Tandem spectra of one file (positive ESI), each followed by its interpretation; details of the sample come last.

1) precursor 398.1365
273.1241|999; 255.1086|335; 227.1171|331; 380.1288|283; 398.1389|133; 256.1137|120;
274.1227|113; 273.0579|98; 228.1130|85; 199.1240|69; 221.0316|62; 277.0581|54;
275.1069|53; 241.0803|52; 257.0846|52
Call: Ion formula probably C17H24N3O6S+. Estimated probability 0.76. Elutes at 92 s.
Fragment ions: 398.1389 = precursor; 380.1288 = C17H22N3O5S+; 274.1227 = C11H20N3O3S+; 273.0579 = C15H13O3S+; 257.0846 = C12H17O4S+; 228.1130 = C13H14N3O+; 227.1171 = C14H15N2O+; 199.1240 = C13H15N2+

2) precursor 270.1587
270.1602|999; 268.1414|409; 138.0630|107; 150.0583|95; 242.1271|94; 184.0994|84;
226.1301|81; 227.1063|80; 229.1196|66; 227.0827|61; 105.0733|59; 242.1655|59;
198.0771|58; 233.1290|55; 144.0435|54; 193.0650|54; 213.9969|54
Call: Mass differences fit CO to 242.1655, C2H4 to 242.1271. Tentative formulas, best first: C16H20N3O+ (score 0.71, explains 54%). The first would be C16H19N3O as [M+H]+. Assuming C16H20N3O+: fragment formulas: 242.1655 C15H20N3+, 242.1271 C14H16N3O+, 144.0435 C9H6NO+. Elutes at 143 s.

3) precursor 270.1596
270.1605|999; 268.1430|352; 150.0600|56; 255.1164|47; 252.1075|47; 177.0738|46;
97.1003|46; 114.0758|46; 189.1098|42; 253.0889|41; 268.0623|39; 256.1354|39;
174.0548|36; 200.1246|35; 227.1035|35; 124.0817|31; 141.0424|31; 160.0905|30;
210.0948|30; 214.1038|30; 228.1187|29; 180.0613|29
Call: Low-mass fragments fit 97.1003 C7H13+. Tentative formulas, best first: C16H20N3O+ (score 0.10, explains 23%). Elutes at 147 s.

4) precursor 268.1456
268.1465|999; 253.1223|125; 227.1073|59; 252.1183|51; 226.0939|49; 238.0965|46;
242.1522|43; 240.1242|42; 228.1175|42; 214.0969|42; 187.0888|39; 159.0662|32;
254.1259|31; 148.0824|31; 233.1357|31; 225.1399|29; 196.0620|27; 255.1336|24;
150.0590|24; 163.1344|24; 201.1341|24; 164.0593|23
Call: Ion formula C16H18N3O+; adduct and structure open. This scan alone may not settle the call. Elutes at 152 s.

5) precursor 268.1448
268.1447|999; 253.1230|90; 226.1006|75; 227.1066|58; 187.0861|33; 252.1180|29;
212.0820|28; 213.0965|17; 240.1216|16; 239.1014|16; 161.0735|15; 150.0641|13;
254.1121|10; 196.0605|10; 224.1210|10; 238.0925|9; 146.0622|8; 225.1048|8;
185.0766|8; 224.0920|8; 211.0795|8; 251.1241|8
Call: Ion formula probably C16H18N3O+. Elutes at 158 s.

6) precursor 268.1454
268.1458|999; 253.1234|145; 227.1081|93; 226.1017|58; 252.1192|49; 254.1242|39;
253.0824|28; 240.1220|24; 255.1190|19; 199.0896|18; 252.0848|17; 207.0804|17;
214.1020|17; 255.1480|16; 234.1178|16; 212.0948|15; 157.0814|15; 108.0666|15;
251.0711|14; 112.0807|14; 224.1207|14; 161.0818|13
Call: Ion formula C16H18N3O+; adduct and structure open. This scan alone may not settle the call. Elutes at 160 s.

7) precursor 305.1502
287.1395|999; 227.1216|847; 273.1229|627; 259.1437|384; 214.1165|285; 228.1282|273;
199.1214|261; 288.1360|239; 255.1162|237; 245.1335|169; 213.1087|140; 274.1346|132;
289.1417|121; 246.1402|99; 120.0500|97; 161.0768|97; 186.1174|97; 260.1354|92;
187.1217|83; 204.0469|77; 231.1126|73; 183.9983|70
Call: Ion formula probably C16H21N2O4+. This scan alone may not settle the call. Elutes at 162 s.

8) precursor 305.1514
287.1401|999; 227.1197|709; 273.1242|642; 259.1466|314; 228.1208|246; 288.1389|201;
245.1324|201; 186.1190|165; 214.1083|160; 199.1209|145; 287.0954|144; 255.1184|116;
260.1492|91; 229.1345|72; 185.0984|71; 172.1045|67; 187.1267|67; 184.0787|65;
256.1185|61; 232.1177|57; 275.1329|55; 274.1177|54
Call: Ion formula probably C16H21N2O4+. Estimated probability 0.58. Elutes at 163 s.
Fragment ions: 287.1401 = C16H19N2O3+; 273.1242 = C15H17N2O3+; 229.1345 = C14H17N2O+; 227.1197 = C14H15N2O+; 214.1083 = C10H16NO4+; 199.1209 = C13H15N2+

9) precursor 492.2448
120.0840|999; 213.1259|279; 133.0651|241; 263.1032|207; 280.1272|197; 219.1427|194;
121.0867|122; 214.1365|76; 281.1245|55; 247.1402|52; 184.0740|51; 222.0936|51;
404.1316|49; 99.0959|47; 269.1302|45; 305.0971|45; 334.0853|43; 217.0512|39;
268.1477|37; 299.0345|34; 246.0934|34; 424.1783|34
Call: Ion formula probably C26H38NO6S+. This scan alone may not settle the call. Estimated probability 0.63. Elutes at 184 s.
Fragment ions: 269.1302 = C21H17+; 222.0936 = C12H16NOS+; 219.1427 = C11H23O2S+; 213.1259 = C15H17O+; 133.0651 = C9H9O+; 120.0840 = C5H14NS+

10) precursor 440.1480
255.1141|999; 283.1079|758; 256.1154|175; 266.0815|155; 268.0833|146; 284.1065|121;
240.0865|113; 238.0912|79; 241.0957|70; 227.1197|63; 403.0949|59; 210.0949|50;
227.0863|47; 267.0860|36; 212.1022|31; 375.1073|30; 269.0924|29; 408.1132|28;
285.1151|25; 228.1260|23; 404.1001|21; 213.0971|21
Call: Tentative formulas, best first: C19H26N3O7S+ (score 0.15, explains 96%). Elutes at 188 s.

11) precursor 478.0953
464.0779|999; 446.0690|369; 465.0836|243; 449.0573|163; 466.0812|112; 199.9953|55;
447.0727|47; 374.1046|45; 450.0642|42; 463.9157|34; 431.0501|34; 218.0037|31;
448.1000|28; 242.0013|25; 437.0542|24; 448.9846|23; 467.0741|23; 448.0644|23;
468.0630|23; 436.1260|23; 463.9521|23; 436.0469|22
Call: Mass differences fit CH4O to 446.0690. Tentative formulas, best first: C25H20NO7S+ (score 0.15, explains 76%). Elutes at 195 s.

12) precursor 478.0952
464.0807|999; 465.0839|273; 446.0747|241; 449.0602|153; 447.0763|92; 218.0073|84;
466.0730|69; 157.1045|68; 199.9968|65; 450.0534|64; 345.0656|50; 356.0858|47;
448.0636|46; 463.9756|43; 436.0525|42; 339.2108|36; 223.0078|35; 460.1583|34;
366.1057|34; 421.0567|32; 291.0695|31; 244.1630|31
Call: Tentative formulas, best first: C21H20NO12+ (score 0.30, explains 63%). Elutes at 196 s.

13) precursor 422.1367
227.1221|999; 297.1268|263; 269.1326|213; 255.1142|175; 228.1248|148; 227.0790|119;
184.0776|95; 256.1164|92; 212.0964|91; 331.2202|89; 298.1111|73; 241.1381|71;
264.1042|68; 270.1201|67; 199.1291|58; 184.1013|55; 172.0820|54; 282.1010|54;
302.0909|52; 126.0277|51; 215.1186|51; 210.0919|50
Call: Tentative formulas, best first: C19H24N3O6S+ (score 0.29, explains 89%). Elutes at 197 s.

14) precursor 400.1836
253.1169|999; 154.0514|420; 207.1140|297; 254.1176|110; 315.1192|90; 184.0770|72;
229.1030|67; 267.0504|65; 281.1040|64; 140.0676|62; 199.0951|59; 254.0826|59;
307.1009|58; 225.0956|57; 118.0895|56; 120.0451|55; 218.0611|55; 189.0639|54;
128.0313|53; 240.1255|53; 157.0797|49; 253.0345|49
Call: Ion formula probably C24H27NNaO3+. Another ion of the same compound would help confirm this. Much of the strong signal is not assigned to this ion. Elutes at 208 s.

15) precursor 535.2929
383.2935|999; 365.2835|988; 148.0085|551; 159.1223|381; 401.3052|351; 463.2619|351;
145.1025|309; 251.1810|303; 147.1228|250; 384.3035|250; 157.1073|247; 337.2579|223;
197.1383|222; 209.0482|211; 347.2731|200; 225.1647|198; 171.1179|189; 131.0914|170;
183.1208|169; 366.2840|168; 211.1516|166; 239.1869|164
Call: Ion C26H47O9S+, likely [M+H]+ of C26H46O9S; structure open. Class: Steroids and steroid derivatives. This scan alone may not settle the call. Estimated probability 0.87. Elutes at 226 s.
Fragment ions: 401.3052 = C23H45O3S+; 383.2935 = C23H43O2S+; 365.2835 = C23H41OS+; 347.2731 = C23H39S+; 211.1516 = C13H23S+; 209.0482 = C7H13O5S+; 183.1208 = C11H19S+; 171.1179 = C13H15+

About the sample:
Source given for the study: animalia
Mass spectrometer: maXis
Preparation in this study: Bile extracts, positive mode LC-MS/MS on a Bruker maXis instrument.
Method: positive mode LC-MS/MS, maXis
Material: bile
Study: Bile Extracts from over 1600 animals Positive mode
